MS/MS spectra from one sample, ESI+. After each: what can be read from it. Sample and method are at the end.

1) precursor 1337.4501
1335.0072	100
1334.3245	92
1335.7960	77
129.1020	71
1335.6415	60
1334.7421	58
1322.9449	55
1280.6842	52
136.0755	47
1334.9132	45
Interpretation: Small ions: 136.0755 C8H10NO+, 129.1020 C6H13N2O+. Possible markers: 136.0755 (tyrosine immonium). Retention 1060 s.

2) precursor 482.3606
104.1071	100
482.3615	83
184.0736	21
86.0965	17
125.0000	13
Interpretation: Probably LPC O-16:0, C24H52NO6P, as [M+H]+. Retention 1053 s.
Peak formulas, by exact mass: 482.3615 = precursor; 184.0736 = C5H15NO4P+; 125.0000 = C2H6O4P+; 104.1071 = C5H14NO+; 86.0965 = C5H12N+

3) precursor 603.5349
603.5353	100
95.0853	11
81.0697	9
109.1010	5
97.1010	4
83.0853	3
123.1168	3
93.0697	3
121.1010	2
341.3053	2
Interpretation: C39H71O4+; most likely C39H72O5 as [M+H-H2O]+. No structure assigned. Retention 1019 s.
Peak formulas, by exact mass: 603.5353 = precursor; 341.3053 = C21H41O3+; 123.1168 = C9H15+; 121.1010 = C9H13+; 109.1010 = C8H13+; 97.1010 = C7H13+; 95.0853 = C7H11+; 93.0697 = C7H9+; 83.0853 = C6H11+; 81.0697 = C6H9+

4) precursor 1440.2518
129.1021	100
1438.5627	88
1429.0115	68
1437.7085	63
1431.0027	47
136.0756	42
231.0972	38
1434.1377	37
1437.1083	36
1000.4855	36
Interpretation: Small ions: 136.0756 C8H10NO+, 129.1021 C6H13N2O+. Possible markers: 136.0756 (tyrosine immonium). Retention 1058 s.

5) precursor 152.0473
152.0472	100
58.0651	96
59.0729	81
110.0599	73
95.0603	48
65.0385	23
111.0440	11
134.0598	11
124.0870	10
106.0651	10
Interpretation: Small ions: 111.0440 C6H7O2+, 58.0651 C3H8N+. Retention 1191 s.

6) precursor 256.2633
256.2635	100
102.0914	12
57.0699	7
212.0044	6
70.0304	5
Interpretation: Tentatively Palmitamide, CCCCCCCCCCCCCCCC(N)=O or a related isomer (C16H33NO, [M+H]+). Retention 1131 s.
Possible structures for C16H33NO [M+H]+ (probability): Palmitamide, CCCCCCCCCCCCCCCC(N)=O (0.41); none of these (0.59)
Peak formulas, by exact mass: 256.2635 = precursor; 102.0914 = C5H12NO+; 57.0699 = C4H9+

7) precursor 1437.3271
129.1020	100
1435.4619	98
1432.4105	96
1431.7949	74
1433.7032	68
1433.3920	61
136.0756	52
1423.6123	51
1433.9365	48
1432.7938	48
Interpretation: Small ions: 136.0756 C8H10NO+, 129.1020 C6H13N2O+. Possible markers: 136.0756 (tyrosine immonium). Retention 1058 s.

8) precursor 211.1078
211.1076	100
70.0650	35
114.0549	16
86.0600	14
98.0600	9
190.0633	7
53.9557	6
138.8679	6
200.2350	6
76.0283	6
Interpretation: C10H15N2O3+; most likely C10H14N2O3 as [M+H]+. No structure assigned. Retention 1157 s.
Possible structures for C10H14N2O3 [M+H]+ (probability): Cyclic-Pro-hyp, O=C1C2CC(O)CN2C(=O)C2CCCN12 (0.42); C=CCC1C(=O)N2CCCC2C(=O)N1O (0.06); none of these (0.52)
Peak formulas, by exact mass: 211.1076 = precursor; 114.0549 = C5H8NO2+; 98.0600 = C5H8NO+; 86.0600 = C4H8NO+; 70.0650 = C4H8N+

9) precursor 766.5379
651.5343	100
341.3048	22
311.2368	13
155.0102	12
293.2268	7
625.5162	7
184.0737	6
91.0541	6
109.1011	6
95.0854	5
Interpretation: Tentative composition C43H77NO8P+. Retention 1033 s.
Peak formulas, by exact mass: 651.5343 = C39H74NO4P+•; 341.3048 = C21H41O3+; 311.2368 = C22H31O+; 293.2268 = C22H29+; 184.0737 = C5H15NO4P+; 155.0102 = C3H8O5P+; 109.1011 = C8H13+; 95.0854 = C7H11+; 91.0541 = C7H7+

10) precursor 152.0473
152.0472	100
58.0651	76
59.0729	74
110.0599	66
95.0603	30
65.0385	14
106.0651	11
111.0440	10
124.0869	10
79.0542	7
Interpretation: Small ions: 111.0440 C6H7O2+, 79.0542 C6H7+, 58.0651 C3H8N+. Retention 1128 s.

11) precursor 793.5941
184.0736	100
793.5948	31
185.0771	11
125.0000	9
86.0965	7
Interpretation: Probably PC O-38:6, C46H82NO7P, as [M+H]+. What was isolated is the M+1 isotope of that ion. Retention 1052 s.

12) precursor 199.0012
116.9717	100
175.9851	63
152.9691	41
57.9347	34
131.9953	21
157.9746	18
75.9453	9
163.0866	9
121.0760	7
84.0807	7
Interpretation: Reads as inorganic or metal-containing ion. Retention 1086 s.

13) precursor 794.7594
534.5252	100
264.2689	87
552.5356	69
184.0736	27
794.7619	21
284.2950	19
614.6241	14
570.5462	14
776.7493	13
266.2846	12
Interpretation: Tentatively CCCCCCCCCCCCCCCC(O)C(CO)NC(=O)CC(CCCCCCCCCCCCCC)OC(=O)CCCCCCCCCCCCCC or a related isomer (C50H99NO5, [M+H]+). Retention 1041 s.
Possible structures for C50H99NO5 [M+H]+ (probability): CCCCCCCCCCCCCCCC(O)C(CO)NC(=O)CC(CCCCCCCCCCCCCC)OC(=O)CCCCCCCCCCCCCC (0.59); CCCCCCCCCCCCCCCC(CC(=O)NC(CO)C(O)CCCCCCCCCCCCCC)OC(=O)CCCCCCCCCCCCCC (0.09); none of these (0.32)
Peak formulas, by exact mass: 794.7619 = precursor; 776.7493 = C50H98NO4+; 570.5462 = C35H72NO4+; 552.5356 = C35H70NO3+; 534.5252 = C35H68NO2+; 284.2950 = C18H38NO+; 266.2846 = C18H36N+; 264.2689 = C18H34N+; 184.0736 = C9H12O4+•

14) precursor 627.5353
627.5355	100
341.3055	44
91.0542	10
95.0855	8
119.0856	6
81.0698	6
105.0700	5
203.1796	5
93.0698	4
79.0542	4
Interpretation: Tentative composition C41H71O4+. Retention 1054 s.
Peak formulas, by exact mass: 627.5355 = precursor; 341.3055 = C21H41O3+; 203.1796 = C15H23+; 119.0856 = C9H11+; 105.0700 = C8H9+; 95.0855 = C7H11+; 93.0698 = C7H9+; 91.0542 = C7H7+; 81.0698 = C6H9+; 79.0542 = C6H7+

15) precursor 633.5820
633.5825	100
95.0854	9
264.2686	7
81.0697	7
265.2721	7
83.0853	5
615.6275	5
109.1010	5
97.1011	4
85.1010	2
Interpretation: Small ions: 109.1010 C8H13+, 97.1011 C7H13+, 95.0854 C7H11+, 85.1010 C6H13+, 83.0853 C6H11+, 81.0697 C6H9+. Retention 999 s.

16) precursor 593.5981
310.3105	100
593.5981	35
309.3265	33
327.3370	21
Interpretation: Tentatively CCCCCCCCCCCCCCCCCC(=O)NCCNC(=O)CCCCCCCCCCCCCCCCC or a related isomer (C38H76N2O2, [M+H]+). Retention 1040 s.
Possible structures for C38H76N2O2 [M+H]+ (probability): CCCCCCCCCCCCCCCCCC(=O)NCCNC(=O)CCCCCCCCCCCCCCCCC (0.44); none of these (0.56)
Peak formulas, by exact mass: 593.5981 = precursor; 327.3370 = C20H43N2O+; 310.3105 = C20H40NO+; 309.3265 = C20H41N2+

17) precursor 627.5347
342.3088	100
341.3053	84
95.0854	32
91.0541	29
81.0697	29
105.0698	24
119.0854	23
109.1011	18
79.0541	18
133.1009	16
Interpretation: Tentative composition C41H71O4+. Retention 1015 s.
Peak formulas, by exact mass: 341.3053 = C21H41O3+; 133.1009 = C10H13+; 119.0854 = C9H11+; 109.1011 = C8H13+; 105.0698 = C8H9+; 95.0854 = C7H11+; 91.0541 = C7H7+; 81.0697 = C6H9+; 79.0541 = C6H7+

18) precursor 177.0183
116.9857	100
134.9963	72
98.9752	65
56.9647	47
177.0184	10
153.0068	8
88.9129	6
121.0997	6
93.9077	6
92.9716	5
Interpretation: Reads as inorganic or metal-containing ion. Retention 1168 s.

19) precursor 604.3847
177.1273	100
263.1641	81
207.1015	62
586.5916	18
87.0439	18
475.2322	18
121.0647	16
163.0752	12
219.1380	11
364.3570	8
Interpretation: Likely Cc1cc(CCC(=O)OCCOCCOCCOC(=O)CCc2cc(C)c(O)c(C(C)(C)C)c2)cc(C(C)(C)C)c1O or a close isomer (C34H50O8, [M+NH4]+). Retention 1042 s.
Possible structures for C34H50O8 [M+NH4]+ (probability): Cc1cc(CCC(=O)OCCOCCOCCOC(=O)CCc2cc(C)c(O)c(C(C)(C)C)c2)cc(C(C)(C)C)c1O (0.41); none of these (0.59)
Peak formulas, by exact mass: 475.2322 = C26H35O8+; 364.3570 = C24H46NO+; 263.1641 = C16H23O3+; 219.1380 = C14H19O2+; 207.1015 = C12H15O3+; 177.1273 = C12H17O+; 163.0752 = C10H11O2+; 121.0647 = C8H9O+; 87.0439 = C4H7O2+

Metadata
MS platform: Orbitrap Fusion Lumos
Run details: run type: blank; method: C18 reverse phase, positive ESI, Orbitrap Fusion Lumos
Data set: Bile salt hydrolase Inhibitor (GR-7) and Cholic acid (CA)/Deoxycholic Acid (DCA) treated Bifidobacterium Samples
